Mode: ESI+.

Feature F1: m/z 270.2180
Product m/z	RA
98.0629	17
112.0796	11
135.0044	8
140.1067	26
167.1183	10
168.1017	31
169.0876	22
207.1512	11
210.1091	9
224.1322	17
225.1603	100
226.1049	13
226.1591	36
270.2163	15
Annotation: Ion formula probably C14H28N3O2+. Retention 772 s.
Fragment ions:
140.1067 = C8H14NO+
167.1183 = C9H15N2O+
168.1017 = C9H14NO2+
225.1603 = C12H21N2O2+ (C2H7N lost)
270.2163 = C14H28N3O2+ precursor

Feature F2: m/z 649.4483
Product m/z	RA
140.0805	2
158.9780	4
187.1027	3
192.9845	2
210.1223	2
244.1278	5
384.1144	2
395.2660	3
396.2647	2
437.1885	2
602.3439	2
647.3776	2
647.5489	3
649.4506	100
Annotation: Ion formula probably C32H66NaO11+. Another ion of the same compound would help confirm this. Retention 543 s.

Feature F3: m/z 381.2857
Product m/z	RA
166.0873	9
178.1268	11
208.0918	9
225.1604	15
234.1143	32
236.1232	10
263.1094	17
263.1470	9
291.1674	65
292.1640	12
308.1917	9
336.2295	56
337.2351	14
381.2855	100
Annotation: Ion formula probably C20H37N4O3+. Retention 582 s.

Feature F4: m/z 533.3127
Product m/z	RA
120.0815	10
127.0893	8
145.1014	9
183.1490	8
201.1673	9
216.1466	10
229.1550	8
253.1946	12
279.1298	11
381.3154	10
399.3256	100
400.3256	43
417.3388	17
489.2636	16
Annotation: Ion C27H49O8S+, likely [M+H]+ of C27H48O8S; structure open. Likely class: Steroids and steroid derivatives. Retention 484 s.
Possible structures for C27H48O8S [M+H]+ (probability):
CC(C)C(O)CCC(C)C1CC(OS(=O)(=O)O)C2C3CC(O)C4(O)CC(O)CCC4(C)C3CCC12C, p=0.20
5b-Cyprinol sulfate, CC(CCCC(CO)COS(=O)(=O)O)C1CCC2C3C(O)CC4CC(O)CCC4(C)C3CC(O)C12C, p=0.05
CC(C)C(CCC(C)C1CC(O)C2C1(C)CCC1C3(C)CCC(O)CC3C(O)CC12O)OS(=O)(=O)O, p=0.04
not listed, p=0.71
Fragment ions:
145.1014 = C11H13+
201.1673 = C12H25S+
253.1946 = C19H25+
381.3154 = C24H45OS+
399.3256 = C24H47O2S+
417.3388 = C24H49O3S+

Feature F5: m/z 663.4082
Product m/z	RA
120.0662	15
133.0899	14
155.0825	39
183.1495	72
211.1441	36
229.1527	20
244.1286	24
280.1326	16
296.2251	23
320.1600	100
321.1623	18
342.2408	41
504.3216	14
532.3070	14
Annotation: Ion C33H55N6O8+, likely [M+H]+ of C33H54N6O8; structure open. A better scan would help confirm this. Retention 369 s.
Fragment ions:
183.1495 = C10H19N2O+
211.1441 = C11H19N2O2+
244.1286 = C10H18N3O4+
280.1326 = C18H18NO2+
296.2251 = C20H28N2+•
320.1600 = C16H22N3O4+
342.2408 = C22H32NO2+
504.3216 = C31H42N3O3+

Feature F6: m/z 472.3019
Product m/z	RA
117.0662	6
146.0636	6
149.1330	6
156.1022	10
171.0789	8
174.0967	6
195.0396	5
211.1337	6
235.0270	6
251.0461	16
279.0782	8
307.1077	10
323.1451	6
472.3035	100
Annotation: Ion formula probably C26H43NNaO5+. A better scan would help confirm this. Retention 514 s.

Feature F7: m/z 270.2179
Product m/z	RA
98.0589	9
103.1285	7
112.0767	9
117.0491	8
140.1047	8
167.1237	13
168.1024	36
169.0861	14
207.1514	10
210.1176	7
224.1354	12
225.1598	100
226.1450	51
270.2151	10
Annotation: Ion formula probably C14H28N3O2+. This spectrum alone may not be enough to confirm it. Retention 677 s.
Fragment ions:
98.0589 = C5H8NO+
168.1024 = C9H14NO2+
225.1598 = C12H21N2O2+ (C2H7N lost)
270.2151 = C14H28N3O2+ precursor

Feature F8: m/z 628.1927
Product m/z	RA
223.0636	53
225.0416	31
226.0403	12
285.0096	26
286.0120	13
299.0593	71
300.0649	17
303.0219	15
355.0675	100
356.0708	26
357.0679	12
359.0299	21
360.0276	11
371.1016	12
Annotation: Reads as siloxane background ion. Retention 606 s.

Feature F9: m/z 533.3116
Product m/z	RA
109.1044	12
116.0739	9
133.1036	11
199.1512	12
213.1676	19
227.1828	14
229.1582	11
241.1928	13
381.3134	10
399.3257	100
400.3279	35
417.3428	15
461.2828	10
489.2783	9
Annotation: Ion C27H49O8S+, likely [M+H]+ of C27H48O8S; structure open. Retention 433 s.
Possible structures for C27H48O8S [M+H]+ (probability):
5b-Cyprinol sulfate, CC(CCCC(CO)COS(=O)(=O)O)C1CCC2C3C(O)CC4CC(O)CCC4(C)C3CC(O)C12C, p=0.14
CC(C)C(O)CCC(C)C1CC(OS(=O)(=O)O)C2C3CC(O)C4(O)CC(O)CCC4(C)C3CCC12C, p=0.10
CC(CCCC(CO)COS(=O)(=O)O)C1CCC2C3C(O)CC4CC(O)CCC4(C)C3C(O)CC12C, p=0.03
not listed, p=0.73
Fragment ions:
133.1036 = C7H17S+
199.1512 = C12H23S+
213.1676 = C13H25S+
227.1828 = C14H27S+
229.1582 = C16H21O+
241.1928 = C18H25+
399.3257 = C24H47O2S+

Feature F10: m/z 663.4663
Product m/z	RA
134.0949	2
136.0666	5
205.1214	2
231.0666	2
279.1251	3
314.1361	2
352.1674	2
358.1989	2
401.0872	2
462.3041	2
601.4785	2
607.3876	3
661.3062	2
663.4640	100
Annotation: Ion formula probably C33H68NaO11+. Another ion of the same compound would help confirm this. Retention 563 s.

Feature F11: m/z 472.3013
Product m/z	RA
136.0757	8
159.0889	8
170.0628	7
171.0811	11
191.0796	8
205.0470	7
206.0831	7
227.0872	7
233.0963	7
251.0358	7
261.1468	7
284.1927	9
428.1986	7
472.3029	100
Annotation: Composition C26H43NNaO5+; not identified further. Another ion of the same compound would help confirm this. Retention 445 s.

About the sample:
Source: Staphylococcus aureus
Acquired on: maXis
Sample metadata: treatment: monoculture; strain: JE2; method: C18 reversed phase, ESI positive, maXis Q-TOF; medium: BHI liquid medium; setting: anaerobic culture; material: culture supernatant XAD16 extract
Dataset: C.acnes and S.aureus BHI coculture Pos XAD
